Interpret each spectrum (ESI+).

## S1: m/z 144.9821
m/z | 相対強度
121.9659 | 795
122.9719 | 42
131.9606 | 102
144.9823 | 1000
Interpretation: Reads as inorganic or metal-containing ion. Retention 4.8 min.

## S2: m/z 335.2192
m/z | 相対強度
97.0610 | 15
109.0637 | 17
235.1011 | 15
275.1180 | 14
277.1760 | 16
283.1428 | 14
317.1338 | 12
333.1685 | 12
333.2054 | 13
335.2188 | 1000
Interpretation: Best ion formula, uncertain: C18H32NaO4+. A better scan would help confirm this. Retention 4.9 min.

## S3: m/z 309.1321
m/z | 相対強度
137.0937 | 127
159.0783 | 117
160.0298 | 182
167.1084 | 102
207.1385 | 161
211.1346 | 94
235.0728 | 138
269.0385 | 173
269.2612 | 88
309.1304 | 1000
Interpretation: Best ion formula, uncertain: C14H22NaO6+. The call may need more than this one scan. Retention 4.6 min.

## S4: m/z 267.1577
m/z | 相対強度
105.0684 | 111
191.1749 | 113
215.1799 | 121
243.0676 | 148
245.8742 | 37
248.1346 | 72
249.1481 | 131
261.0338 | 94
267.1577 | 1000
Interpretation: Ion formula C15H23O4+; adduct and structure open. A better scan would help confirm this. Retention 4.6 min.

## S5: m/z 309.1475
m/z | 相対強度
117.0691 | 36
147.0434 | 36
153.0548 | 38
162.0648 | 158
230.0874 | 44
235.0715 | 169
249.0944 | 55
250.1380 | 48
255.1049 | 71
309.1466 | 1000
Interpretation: Best ion formula, uncertain: C20H21O3+. A better scan would help confirm this. Retention 4.8 min.

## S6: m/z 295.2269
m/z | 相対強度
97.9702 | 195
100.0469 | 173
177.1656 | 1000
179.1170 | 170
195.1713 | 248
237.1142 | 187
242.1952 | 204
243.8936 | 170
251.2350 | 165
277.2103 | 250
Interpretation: Best ion formula, uncertain: C18H31O3+. Some main peaks are unassigned, so the spectrum may be mixed. Retention 4.9 min.

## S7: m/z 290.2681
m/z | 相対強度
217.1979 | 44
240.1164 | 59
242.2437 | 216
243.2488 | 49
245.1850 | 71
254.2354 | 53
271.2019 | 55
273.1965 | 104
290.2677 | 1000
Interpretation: Best ion formula, uncertain: C16H36NO3+. A better scan would help confirm this. Retention 4.8 min.

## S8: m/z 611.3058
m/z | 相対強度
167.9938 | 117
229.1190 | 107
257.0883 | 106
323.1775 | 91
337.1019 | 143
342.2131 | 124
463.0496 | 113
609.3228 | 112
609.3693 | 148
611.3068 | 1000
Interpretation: Ion formula C29H48NaO12+; adduct and structure open. This ion alone may not settle the call. Retention 5.1 min.

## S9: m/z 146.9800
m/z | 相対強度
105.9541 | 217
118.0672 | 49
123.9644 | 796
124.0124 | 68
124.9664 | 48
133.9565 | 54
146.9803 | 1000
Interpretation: Reads as inorganic or metal-containing ion. Retention 4.6 min.

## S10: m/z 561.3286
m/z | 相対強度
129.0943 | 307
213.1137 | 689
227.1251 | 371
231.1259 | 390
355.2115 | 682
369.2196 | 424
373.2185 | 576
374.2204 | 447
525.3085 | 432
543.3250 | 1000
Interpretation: Ion formula C28H49O11+; adduct and structure open. A better scan would help confirm this. Some main peaks are unassigned, so the spectrum may be mixed. Retention 5.0 min.

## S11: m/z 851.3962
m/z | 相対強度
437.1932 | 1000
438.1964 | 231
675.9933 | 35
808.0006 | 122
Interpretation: Best ion formula, uncertain: C48H60NaO12+. Retention 5.2 min.

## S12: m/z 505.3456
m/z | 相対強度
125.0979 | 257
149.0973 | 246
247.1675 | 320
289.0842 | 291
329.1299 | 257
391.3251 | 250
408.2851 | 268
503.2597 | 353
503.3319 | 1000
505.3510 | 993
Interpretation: Best ion formula, uncertain: C28H50NaO6+. A better scan would help confirm this. Retention 5.3 min.

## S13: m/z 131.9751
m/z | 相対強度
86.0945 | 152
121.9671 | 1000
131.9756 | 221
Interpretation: Reads as inorganic or metal-containing ion. A better scan would help confirm this. Retention 5.1 min.

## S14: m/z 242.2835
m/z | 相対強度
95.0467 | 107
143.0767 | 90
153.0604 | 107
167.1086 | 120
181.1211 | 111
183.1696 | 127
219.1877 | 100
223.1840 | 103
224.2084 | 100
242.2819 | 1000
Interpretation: Best ion formula, uncertain: C16H36N+. Retention 5.0 min.

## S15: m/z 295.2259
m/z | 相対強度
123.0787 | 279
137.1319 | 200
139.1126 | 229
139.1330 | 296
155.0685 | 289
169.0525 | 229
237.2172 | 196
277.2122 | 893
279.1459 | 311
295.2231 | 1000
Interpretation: Small ions: 139.1126 C9H15O+, 137.1319 C10H17+. Retention 5.3 min.

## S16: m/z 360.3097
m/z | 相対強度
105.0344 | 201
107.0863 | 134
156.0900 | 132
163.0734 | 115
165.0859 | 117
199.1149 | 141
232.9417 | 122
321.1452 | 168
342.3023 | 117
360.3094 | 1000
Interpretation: Best ion formula, uncertain: C20H42NO4+. A better scan would help confirm this. Retention 5.2 min.

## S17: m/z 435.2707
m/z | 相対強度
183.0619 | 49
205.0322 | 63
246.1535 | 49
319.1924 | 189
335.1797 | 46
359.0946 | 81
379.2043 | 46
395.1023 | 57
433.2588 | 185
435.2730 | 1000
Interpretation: Best ion formula, uncertain: C25H39O6+. A better scan would help confirm this. Retention 4.6 min.

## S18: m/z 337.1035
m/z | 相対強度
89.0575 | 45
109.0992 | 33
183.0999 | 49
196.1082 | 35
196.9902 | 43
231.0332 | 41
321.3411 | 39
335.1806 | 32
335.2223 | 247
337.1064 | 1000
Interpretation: Best ion formula, uncertain: C18H18NaO5+. This ion alone may not settle the call. Retention 5.4 min.

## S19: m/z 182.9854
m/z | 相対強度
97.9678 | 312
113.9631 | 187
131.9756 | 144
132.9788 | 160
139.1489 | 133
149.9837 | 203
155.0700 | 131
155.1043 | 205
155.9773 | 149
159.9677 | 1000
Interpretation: Reads as inorganic or metal-containing ion. Retention 4.9 min.

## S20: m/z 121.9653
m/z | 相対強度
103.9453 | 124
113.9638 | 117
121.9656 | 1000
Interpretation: Reads as inorganic or metal-containing ion. A better scan would help confirm this. Retention 5.0 min.

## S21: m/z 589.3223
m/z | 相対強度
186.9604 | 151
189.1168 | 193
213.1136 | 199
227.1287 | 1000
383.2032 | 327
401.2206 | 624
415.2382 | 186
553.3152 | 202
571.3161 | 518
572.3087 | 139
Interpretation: Ion formula C29H49O12+; adduct and structure open. A better scan would help confirm this. Retention 5.1 min.

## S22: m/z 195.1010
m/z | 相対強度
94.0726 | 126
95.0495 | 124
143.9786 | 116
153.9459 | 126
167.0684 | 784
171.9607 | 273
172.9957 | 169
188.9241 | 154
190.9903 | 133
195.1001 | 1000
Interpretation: Best ion formula, uncertain: C11H15O3+. Some main peaks are unassigned, so the spectrum may be mixed. Retention 5.2 min.

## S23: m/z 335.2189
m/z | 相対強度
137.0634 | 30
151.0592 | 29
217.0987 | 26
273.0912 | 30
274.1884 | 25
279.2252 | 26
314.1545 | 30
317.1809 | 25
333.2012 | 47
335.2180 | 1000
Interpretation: Best ion formula, uncertain: C18H32NaO4+. Retention 5.3 min.

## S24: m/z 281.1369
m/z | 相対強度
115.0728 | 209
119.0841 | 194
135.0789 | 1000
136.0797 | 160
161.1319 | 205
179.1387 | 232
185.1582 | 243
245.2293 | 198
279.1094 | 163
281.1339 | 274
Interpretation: Best ion formula, uncertain: C15H21O5+. A better scan would help confirm this. Some main peaks are unassigned, so the spectrum may be mixed. Retention 5.2 min.

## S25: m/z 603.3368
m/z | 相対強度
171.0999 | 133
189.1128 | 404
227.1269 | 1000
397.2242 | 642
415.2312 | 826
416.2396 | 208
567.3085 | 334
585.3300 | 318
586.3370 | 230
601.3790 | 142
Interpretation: Best ion formula, uncertain: C30H51O12+. Retention 5.2 min.
Assigned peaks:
- 171.0999: C9H15O3+
- 189.1128: C9H17O4+
- 227.1269: C12H19O4+
- 397.2242: C21H33O7+
- 415.2312: C21H35O8+
- 585.3300: C30H49O11+

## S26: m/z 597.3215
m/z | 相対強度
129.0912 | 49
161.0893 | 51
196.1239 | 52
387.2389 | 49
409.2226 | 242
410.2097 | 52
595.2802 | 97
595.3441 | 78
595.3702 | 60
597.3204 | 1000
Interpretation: Ion formula C29H50NaO11+; adduct and structure open. This ion alone may not settle the call. Retention 5.2 min.

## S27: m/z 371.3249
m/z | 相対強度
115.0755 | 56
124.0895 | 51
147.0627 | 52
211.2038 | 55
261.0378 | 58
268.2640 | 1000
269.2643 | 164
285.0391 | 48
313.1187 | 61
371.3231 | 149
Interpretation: Best ion formula, uncertain: C21H43N2O3+. A better scan would help confirm this. Retention 5.2 min.
Assigned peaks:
- 115.0755: C6H11O2+
- 211.2038: C14H27O+
- 268.2640: C17H34NO+
- 371.3231: C21H43N2O3+ precursor

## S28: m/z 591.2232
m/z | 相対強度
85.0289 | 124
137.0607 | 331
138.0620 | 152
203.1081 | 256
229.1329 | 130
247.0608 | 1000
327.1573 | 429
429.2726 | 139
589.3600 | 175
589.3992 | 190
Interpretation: Small ions: 137.0607 C8H9O2+, 85.0289 C4H5O2+. Retention 5.3 min.

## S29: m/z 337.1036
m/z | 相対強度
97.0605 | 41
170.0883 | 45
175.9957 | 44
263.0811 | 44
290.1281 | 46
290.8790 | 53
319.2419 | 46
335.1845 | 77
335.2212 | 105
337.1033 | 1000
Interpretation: Best ion formula, uncertain: C18H18NaO5+. This ion alone may not settle the call. Retention 4.9 min.

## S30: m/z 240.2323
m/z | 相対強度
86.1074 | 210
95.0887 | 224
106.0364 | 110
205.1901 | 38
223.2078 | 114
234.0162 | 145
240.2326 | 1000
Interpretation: Best ion formula, uncertain: C15H30NO+. May be an in-source fragment. Retention 4.6 min.

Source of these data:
Mass spectrometer: maXis
Sample: run type: blank
Study: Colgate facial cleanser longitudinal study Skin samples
Keywords: Facial cleanser, skin, temporal
Accession: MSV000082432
